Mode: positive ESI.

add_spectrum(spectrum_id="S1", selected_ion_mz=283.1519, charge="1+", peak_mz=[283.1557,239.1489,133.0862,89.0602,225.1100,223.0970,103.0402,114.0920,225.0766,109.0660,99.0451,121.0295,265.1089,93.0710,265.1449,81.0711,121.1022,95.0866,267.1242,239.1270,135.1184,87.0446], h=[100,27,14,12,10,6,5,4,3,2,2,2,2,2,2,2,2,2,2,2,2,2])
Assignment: By mass alone: 133.0862 C6H13O3+, 114.0920 C6H12NO+, 89.0602 C4H9O2+, 87.0446 C4H7O2+. Often a marker: 133.0862 (polyethylene glycol unit), 89.0602 (polyethylene glycol unit); isomers are possible. It comes off at 1.1 min.

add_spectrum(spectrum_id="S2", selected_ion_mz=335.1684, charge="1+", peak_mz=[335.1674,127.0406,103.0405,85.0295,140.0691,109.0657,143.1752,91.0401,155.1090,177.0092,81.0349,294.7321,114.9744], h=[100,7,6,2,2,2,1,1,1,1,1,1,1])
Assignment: Tentative composition C13H28NaO8+. This ion alone may not settle the call. It comes off at 1.2 min.

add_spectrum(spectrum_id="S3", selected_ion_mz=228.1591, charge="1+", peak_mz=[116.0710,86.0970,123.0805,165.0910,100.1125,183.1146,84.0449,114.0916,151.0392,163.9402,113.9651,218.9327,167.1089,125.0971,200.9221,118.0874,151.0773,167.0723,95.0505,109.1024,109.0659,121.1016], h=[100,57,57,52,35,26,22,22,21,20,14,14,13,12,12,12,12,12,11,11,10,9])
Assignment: Composition C12H22NO3+; not identified further. This scan alone may not settle the call. It comes off at 1.2 min.

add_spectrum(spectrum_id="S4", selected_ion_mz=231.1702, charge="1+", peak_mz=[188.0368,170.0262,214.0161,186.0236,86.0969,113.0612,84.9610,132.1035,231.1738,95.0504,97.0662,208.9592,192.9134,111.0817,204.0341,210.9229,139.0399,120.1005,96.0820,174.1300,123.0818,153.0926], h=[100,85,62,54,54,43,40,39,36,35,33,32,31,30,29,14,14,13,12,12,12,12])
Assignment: Composition C11H23N2O3+; not identified further. This scan alone may not settle the call. It comes off at 1.1 min.

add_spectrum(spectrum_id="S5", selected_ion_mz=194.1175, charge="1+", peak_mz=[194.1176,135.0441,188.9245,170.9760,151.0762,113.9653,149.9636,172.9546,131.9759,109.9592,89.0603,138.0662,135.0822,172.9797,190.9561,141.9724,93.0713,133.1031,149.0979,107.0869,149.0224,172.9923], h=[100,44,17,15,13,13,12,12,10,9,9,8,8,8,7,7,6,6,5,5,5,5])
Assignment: Composition C11H16NO2+; not identified further. It comes off at 1.1 min.

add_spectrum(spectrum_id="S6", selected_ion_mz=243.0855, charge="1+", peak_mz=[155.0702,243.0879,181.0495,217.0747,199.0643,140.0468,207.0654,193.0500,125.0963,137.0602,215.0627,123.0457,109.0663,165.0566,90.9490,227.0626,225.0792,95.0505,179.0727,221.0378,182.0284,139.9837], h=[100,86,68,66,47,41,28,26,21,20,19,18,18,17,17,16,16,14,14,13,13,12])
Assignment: Tentative composition C11H15O6+. This scan alone may not settle the call. It comes off at 1.1 min.

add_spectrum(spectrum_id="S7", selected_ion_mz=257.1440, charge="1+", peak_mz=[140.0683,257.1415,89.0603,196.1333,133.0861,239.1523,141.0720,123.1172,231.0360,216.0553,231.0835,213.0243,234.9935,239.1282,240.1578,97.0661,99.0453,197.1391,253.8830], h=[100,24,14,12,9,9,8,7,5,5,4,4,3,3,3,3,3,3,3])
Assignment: No confident match or formula. It comes off at 1.1 min.

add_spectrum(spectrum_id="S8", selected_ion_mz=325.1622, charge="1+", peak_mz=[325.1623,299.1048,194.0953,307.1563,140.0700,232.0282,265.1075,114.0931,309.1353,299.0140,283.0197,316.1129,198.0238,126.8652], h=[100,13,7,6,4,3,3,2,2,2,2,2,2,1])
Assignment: Tentative composition C15H26NaO6+. This scan alone may not settle the call. It comes off at 1.1 min.

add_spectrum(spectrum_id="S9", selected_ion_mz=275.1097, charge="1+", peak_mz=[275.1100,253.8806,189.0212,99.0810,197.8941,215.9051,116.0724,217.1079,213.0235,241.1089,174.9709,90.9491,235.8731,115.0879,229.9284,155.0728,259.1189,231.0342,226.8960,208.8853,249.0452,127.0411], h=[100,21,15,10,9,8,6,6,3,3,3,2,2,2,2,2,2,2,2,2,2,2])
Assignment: Tentative composition C10H20NaO7+. This scan alone may not settle the call. It comes off at 1.1 min.

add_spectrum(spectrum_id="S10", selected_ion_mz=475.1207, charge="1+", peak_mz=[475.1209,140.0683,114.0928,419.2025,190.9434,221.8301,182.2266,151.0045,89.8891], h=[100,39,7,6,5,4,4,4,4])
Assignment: Composition C21H24NaO11+; not identified further. This ion alone may not settle the call. It comes off at 1.0 min.

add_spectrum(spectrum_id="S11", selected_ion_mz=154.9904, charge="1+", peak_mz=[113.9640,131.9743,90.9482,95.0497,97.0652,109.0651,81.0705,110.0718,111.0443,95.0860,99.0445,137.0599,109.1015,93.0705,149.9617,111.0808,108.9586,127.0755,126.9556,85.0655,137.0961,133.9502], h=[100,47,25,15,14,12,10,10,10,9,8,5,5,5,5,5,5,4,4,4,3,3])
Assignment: Probably not a sample metabolite as such: iron adduct ion, FeC4H7N2O+. It comes off at 1.2 min.

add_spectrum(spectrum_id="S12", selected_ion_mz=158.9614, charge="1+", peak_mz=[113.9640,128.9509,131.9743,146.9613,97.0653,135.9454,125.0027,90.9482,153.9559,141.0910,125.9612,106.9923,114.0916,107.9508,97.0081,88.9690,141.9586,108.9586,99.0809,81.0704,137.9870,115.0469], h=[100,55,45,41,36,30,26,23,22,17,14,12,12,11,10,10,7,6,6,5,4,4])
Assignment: Likely inorganic or metal-containing ion. It comes off at 1.0 min.

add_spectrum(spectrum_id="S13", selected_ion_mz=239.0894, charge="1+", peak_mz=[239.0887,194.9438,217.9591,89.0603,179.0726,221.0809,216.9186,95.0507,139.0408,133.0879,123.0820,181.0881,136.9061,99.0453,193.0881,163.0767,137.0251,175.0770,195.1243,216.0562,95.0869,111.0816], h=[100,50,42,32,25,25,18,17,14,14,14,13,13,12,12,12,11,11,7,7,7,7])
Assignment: Composition C10H16NaO5+; not identified further. This scan alone may not settle the call. It comes off at 1.2 min.

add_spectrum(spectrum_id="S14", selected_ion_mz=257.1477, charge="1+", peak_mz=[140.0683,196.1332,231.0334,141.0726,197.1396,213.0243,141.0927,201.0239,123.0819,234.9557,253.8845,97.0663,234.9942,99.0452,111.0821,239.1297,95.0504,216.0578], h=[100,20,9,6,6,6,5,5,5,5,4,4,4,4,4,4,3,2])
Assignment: Composition C10H22N2NaO4+; not identified further. This scan alone may not settle the call. It comes off at 1.2 min.

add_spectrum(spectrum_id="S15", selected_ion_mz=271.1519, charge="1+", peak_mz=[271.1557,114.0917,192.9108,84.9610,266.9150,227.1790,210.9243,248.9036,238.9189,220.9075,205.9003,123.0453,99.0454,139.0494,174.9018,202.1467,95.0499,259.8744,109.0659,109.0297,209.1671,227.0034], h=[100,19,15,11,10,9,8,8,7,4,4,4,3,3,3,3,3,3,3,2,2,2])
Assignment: By mass alone: 114.0917 C6H12NO+. It comes off at 1.3 min.

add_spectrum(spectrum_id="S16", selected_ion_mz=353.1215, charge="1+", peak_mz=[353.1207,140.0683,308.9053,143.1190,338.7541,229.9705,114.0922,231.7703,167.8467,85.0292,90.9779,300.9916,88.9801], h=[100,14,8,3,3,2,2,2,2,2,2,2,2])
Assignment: Tentative composition C15H22NaO8+. This scan alone may not settle the call. It comes off at 1.1 min.

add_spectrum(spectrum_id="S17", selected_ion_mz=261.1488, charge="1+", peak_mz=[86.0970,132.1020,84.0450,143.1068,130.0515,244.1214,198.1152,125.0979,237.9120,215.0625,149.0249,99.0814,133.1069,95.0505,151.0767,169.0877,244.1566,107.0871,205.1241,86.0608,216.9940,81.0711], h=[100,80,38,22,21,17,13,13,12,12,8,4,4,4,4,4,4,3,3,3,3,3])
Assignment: By mass alone: 143.1068 C8H15O2+, 86.0970 C5H12N+, 84.0450 C4H6NO+. Often a marker: 86.0970 (leucine or isoleucine immonium), 84.0450 (glutamate or glutamine fragment); isomers are possible. It comes off at 1.2 min.

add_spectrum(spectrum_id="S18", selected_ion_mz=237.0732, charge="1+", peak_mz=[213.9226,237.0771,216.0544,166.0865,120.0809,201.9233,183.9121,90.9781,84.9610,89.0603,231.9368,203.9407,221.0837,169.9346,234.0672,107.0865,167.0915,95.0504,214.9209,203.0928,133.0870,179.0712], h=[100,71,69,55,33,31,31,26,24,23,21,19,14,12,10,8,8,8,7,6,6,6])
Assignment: By mass alone: 89.0603 C4H9O2+. Often a marker: 89.0603 (polyethylene glycol unit); isomers are possible. It comes off at 1.1 min.

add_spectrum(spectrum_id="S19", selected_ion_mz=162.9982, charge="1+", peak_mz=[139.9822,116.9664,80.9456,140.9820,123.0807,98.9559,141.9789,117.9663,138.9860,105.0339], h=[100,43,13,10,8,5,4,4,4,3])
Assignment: Likely inorganic or metal-containing ion. It comes off at 1.2 min.

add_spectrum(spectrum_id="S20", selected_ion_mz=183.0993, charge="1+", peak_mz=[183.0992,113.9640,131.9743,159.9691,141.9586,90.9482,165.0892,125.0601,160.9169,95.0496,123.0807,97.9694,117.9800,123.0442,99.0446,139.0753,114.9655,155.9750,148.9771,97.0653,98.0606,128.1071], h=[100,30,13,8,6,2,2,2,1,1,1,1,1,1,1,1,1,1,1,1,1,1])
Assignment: Tentative composition C6H11N6O+. This scan alone may not settle the call. It comes off at 1.0 min.

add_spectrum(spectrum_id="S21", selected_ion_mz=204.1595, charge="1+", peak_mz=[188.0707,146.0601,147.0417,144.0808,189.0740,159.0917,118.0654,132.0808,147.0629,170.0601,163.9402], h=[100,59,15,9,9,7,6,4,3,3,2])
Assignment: Tentative composition C10H22NO3+. This scan alone may not settle the call. Much of the strong signal is not assigned to this ion. It comes off at 1.2 min.

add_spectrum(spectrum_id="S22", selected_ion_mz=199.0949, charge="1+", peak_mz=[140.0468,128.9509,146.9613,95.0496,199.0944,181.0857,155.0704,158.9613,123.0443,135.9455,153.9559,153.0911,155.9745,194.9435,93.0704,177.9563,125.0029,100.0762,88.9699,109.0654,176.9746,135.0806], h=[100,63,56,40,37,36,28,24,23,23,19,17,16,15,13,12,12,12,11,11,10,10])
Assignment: Tentative composition C8H16NaO4+. This ion alone may not settle the call. Much of the strong signal is not assigned to this ion. It comes off at 1.1 min.

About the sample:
Listed for the study as a whole: Homo sapiens, environmental samples
Mass spectrometer: Orbitrap (Q-Exactive)
Study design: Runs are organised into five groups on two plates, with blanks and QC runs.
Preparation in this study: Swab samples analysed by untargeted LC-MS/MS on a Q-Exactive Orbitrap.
This injection: material: swab
